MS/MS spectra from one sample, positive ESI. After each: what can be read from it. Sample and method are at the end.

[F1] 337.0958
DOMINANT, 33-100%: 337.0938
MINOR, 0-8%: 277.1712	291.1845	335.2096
Ion formula probably C16H18ClN2O4+. RT 4.7 min.

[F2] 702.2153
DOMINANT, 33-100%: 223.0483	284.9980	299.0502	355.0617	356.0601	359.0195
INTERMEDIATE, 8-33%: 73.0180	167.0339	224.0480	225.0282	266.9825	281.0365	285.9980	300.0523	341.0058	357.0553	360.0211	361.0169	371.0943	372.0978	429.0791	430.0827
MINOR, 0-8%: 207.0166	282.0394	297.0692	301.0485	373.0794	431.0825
Tentative formulas, best first: C32H36N3O15+ (score 0.10, explains 92%). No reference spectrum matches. RT 6.9 min.

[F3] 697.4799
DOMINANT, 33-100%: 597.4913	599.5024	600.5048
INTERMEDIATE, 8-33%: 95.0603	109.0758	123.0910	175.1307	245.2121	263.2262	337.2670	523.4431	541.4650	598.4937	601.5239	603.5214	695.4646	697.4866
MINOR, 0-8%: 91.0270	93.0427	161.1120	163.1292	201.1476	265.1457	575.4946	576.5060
Likely formula C39H69O8P ([M+H]+, ion C39H70O8P+). RT 7.0 min.

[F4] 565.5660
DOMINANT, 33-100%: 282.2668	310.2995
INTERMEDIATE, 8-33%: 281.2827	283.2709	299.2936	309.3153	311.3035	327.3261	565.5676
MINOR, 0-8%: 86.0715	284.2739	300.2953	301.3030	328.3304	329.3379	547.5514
Tentative formulas, best first: C36H73N2O2+ (score 0.38, explains 65%). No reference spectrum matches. RT 7.3 min.

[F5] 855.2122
DOMINANT, 33-100%: 355.0612	855.2109 [C42H40NaO18+ precursor]
INTERMEDIATE, 8-33%: 299.0534	300.0529	356.0617	357.0569 [C16H14NaO8+]	358.0608	359.0170	361.0185	371.0929	373.0912	431.0833
MINOR, 0-8%: 73.0183	223.0516	225.0458	281.0350	284.9993	301.0473 [C17H10NaO4+]	341.0018	359.0651	360.0172	372.0925	374.0936	429.0842 [C12H22NaO15+]	430.0804	432.0791	446.1118 [C27H19NaO5+•]	447.1094
Ion formula C42H40NaO18+; adduct and structure open. A better scan would help confirm this. Confidence 0.90. RT 7.7 min.

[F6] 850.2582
DOMINANT, 33-100%: 299.0495	355.0608	356.0622	371.0925 [C23H15O5+]
INTERMEDIATE, 8-33%: 223.0468 [C10H9NO5+•]	281.0410	284.9957 [C6H7NO12+•]	297.0701	300.0516	341.0083	357.0576	359.0194	360.0210	372.0929 [C15H18NO10+]	429.0828 [C21H17O10+]	430.0835	445.1129 [C22H21O10+]
MINOR, 0-8%: 149.0240 [C8H5O3+]	167.0339 [C8H7O4+]	224.0479	225.0269	266.9865	286.0009	358.0652	361.0169	373.0903 [C19H17O8+]	431.0820 [C17H19O13+]	446.1162
Ion formula probably C42H44NO18+. This ion alone may not settle the call. Confidence 0.90. RT 7.7 min.

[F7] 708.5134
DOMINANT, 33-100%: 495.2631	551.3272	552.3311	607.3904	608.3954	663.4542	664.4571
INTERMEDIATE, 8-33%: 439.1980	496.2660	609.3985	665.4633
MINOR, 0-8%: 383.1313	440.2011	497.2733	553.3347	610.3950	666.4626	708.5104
Losses from the precursor: C2H7N to 663.4542. Tentative formulas, best first: C37H76NO7P2+ (score 0.09, explains 75%). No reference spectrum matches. RT 8.5 min.

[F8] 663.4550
DOMINANT, 33-100%: 439.1947	495.2633 [C30H40O4P+ loss of C12H24]	551.3265 [C34H48O4P+ loss of C8H16]	607.3886 [C38H56O4P+ loss of C4H8]
INTERMEDIATE, 8-33%: 383.1325	440.1980	496.2674	552.3332	608.3945	663.4485 [C42H64O4P+ precursor]
MINOR, 0-8%: 158.9437	181.0626 [C6H14O4P+]	209.0635	343.2181	497.2680	553.3287	660.5062	661.4899
Likely Tris(2,4-di-tert-butylphenyl)phosphate, CC(C)(C)c1ccc(OP(=O)(Oc2ccc(C(C)(C)C)cc2C(C)(C)C)Oc2ccc(C(C)(C)C)cc2C(C)(C)C)c(C(C)(C)C)c1 (C42H63O4P, [M+H]+). Likely class: Organic phosphoric acids and derivatives. Confidence 0.83. RT 8.5 min.
Structure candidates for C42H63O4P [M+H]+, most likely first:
- Tris(2,4-di-tert-butylphenyl)phosphate, CC(C)(C)c1ccc(OP(=O)(Oc2ccc(C(C)(C)C)cc2C(C)(C)C)Oc2ccc(C(C)(C)C)cc2C(C)(C)C)c(C(C)(C)C)c1 (0.83)
- none of these (0.17)

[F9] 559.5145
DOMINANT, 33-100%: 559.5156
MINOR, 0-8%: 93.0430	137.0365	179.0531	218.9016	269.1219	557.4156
Likely inorganic or metal-containing ion. A better scan would help confirm this. Confidence 0.68. RT 8.6 min.

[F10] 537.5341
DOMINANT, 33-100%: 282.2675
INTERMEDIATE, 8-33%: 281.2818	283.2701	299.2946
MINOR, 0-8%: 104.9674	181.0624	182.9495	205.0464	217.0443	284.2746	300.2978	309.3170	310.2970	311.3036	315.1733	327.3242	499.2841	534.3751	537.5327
Tentative formulas, best first: C34H69N2O2+ (score 0.11, explains 43%). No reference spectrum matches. RT 8.7 min.

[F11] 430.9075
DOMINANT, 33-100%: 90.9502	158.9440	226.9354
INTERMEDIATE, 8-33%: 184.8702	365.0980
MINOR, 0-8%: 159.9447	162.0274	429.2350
Likely inorganic or metal-containing ion. Confidence 0.80. RT 9.3 min.

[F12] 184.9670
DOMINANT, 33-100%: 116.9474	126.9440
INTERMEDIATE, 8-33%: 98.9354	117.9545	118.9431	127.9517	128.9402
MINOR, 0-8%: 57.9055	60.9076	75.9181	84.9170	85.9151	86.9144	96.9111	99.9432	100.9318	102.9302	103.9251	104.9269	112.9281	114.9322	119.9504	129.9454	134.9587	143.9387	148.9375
Likely inorganic or metal-containing ion. Confidence 0.80. RT 9.4 min.

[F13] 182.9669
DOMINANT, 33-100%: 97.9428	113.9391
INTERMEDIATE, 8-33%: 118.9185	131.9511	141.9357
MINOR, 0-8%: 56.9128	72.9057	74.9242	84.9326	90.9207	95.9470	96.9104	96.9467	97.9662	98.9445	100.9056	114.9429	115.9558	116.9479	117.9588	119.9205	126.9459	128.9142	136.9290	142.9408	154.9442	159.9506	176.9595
Likely inorganic or metal-containing ion. Confidence 0.80. RT 9.7 min.

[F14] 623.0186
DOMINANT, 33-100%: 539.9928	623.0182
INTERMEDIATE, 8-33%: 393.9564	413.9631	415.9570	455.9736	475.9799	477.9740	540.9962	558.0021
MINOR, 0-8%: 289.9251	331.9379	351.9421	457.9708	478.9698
Likely inorganic or metal-containing ion. Confidence 0.80. RT 10.0 min.

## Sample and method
MS platform: impact HD
Study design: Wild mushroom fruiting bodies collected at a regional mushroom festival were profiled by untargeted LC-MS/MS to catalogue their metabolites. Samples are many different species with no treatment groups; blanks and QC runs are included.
Run details: run type: blank
Study: Mount Pisgah Mushrooms 2019 Samples
Keywords: Mushrooms, Mount Pisgah
Accession: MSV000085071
